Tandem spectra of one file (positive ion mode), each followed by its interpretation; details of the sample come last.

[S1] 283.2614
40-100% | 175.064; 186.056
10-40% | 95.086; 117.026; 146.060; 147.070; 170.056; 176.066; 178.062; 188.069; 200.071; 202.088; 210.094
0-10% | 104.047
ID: Ion formula probably C18H35O2+. This scan alone may not settle the call. Much of the strong signal is not assigned to this ion. Retention 9.0 min.

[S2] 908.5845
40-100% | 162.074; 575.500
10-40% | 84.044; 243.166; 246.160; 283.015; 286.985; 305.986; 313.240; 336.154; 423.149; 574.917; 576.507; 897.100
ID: By mass alone: 84.044 C4H6NO+. Often a marker: 84.044 (glutamate or glutamine fragment); isomers are possible. Retention 9.4 min.

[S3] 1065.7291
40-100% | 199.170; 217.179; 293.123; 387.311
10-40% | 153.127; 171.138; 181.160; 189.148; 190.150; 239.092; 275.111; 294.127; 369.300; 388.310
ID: Ion formula probably C56H105O18+. This ion alone may not settle the call. Estimated probability 0.61. Retention 8.2 min.
Assigned peaks: m/z 153.127 C10H17O+; m/z 171.138 C10H19O2+; m/z 181.160 C12H21O+; m/z 189.148 C10H21O3+; m/z 199.170 C12H23O2+; m/z 217.179 C12H25O3+; m/z 239.092 C12H15O5+; m/z 275.111 C12H19O7+; m/z 293.123 C12H21O8+; m/z 369.300 C22H41O4+; m/z 387.311 C22H43O5+

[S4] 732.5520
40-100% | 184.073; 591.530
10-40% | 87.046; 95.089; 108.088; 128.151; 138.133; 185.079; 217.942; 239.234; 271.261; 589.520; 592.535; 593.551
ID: Ion formula probably C40H79NO8P+. Likely class: Glycerophospholipids. Estimated probability 0.87. Retention 10.1 min.
Assigned peaks: m/z 184.073 C5H15NO4P+; m/z 271.261 C17H35O2+; m/z 589.520 C38H69O4+; m/z 593.551 C38H73O4+

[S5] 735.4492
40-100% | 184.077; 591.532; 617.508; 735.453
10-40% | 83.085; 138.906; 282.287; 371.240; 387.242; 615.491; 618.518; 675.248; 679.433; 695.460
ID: By mass alone: 83.085 C6H11+. Retention 10.6 min.

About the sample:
Study organism: Homo sapiens
Mass spectrometer: maXis
Preparation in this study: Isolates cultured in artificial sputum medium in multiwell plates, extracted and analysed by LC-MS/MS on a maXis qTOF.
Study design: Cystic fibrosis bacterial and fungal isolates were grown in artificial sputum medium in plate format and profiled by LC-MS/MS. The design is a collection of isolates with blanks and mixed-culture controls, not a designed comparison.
Material: culture
Medium: artificial sputum medium
Dataset: CF Strains ASM Media
Tags: Cystic Fibrosis, isolates, pathogen
Accession: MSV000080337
